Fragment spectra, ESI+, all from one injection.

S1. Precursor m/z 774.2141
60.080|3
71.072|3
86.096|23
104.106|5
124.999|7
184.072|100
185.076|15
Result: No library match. Formula: undetermined. By mass alone: 104.106 C5H14NO+, 86.096 C5H12N+. Eluted at 16.7 min.

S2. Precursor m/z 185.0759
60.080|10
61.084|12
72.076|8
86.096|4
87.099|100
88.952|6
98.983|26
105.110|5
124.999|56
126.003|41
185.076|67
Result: Ion formula C5H15NO4P+; adduct and structure open. What was isolated is the M+1 isotope of that ion. Eluted at 16.7 min.

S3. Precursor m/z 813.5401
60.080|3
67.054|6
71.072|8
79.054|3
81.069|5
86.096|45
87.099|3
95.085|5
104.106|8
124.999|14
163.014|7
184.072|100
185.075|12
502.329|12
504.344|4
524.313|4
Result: Tentative composition C44H79NO10P+. What was isolated is the M+1 isotope of that ion. Eluted at 17.0 min.

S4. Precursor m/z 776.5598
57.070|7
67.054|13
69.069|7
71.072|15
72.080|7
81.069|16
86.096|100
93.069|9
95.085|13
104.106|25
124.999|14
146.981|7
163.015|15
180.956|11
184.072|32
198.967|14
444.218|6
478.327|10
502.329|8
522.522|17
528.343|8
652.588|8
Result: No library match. Formula: undetermined. By mass alone: 104.106 C5H14NO+, 95.085 C7H11+, 93.069 C7H9+, 86.096 C5H12N+, 81.069 C6H9+, 72.080 C4H10N+, 69.069 C5H9+, 67.054 C5H7+, 57.070 C4H9+. Possible markers: 104.106 (choline). Eluted at 17.4 min.

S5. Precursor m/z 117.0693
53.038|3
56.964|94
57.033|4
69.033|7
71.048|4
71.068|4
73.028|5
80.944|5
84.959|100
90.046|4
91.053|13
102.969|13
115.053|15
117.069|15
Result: Ion formula C9H9+; adduct and structure open. May be an in-source fragment. Some main peaks are unassigned, so the spectrum may be mixed. Eluted at 19.0 min.

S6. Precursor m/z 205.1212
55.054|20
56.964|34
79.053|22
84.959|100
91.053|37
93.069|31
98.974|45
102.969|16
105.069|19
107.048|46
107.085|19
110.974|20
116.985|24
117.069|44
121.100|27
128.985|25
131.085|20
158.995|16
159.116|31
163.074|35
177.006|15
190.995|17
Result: Ion formula C13H17O2+; adduct and structure open. Eluted at 19.5 min.
Annotated peaks: 163.074: C10H11O2+ (C3H6 lost); 159.116: C12H15+ (CH2O2 lost); 131.085: C10H11+ (C3H6O2 lost); 121.100: C9H13+ (C4H4O2 lost); 117.069: C9H9+ (C4H8O2 lost); 107.085: C8H11+ (C5H6O2 lost); 107.048: C7H7O+ (C6H10O lost); 105.069: C8H9+ (C5H8O2 lost); 93.069: C7H9+ (C6H8O2 lost); 91.053: C7H7+ (C6H10O2 lost); 79.053: C6H7+ (C7H10O2 lost); 55.054: C4H7+ (C9H10O2 lost)

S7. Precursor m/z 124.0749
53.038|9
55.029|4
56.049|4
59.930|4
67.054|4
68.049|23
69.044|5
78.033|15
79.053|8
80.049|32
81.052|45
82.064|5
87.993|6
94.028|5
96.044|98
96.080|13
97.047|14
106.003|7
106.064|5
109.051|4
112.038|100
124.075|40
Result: C7H10NO+; most likely C7H9NO as [M+H]+. No structure assigned. Eluted at 19.7 min.
Annotated peaks: 124.075: precursor; 106.064: C7H8N+ (H2O lost); 96.080: C6H10N+ (CO lost); 96.044: C5H6NO+ (C2H4 lost); 94.028: C5H4NO+ (C2H6 lost); 82.064: C5H8N+ (C2H2O lost); 80.049: C5H6N+ (C2H4O lost); 79.053: C6H7+ (CH3NO lost); 78.033: C5H4N+ (C2H6O lost); 68.049: C4H6N+ (C3H4O lost); 67.054: C5H7+ (C2H3NO lost); 56.049: C3H6N+ (C4H4O lost); 53.038: C4H5+ (C3H5NO lost)

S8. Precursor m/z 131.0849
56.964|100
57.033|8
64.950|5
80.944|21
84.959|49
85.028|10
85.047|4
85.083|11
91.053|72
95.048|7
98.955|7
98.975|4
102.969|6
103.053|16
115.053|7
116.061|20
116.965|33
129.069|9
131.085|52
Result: Ion formula C10H11+; adduct and structure open. May be an in-source fragment. Eluted at 20.3 min.

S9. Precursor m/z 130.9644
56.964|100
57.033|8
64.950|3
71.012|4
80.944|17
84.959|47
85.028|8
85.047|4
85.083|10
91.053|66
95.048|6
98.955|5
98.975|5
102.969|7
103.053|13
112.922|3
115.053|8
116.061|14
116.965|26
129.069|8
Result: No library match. Formula: undetermined. Precursor loses CH2O2 to 84.959, C2H2O3 to 56.964. Eluted at 21.3 min.

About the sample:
Sample origin: Homo sapiens
Mass spectrometer: Orbitrap Fusion Lumos
Run details: group: suite 2 material A; method: C18 HSS T3, positive mode; material: plasma (NIST RM 8231 suite); extract: cold ethanol protein precipitation
Data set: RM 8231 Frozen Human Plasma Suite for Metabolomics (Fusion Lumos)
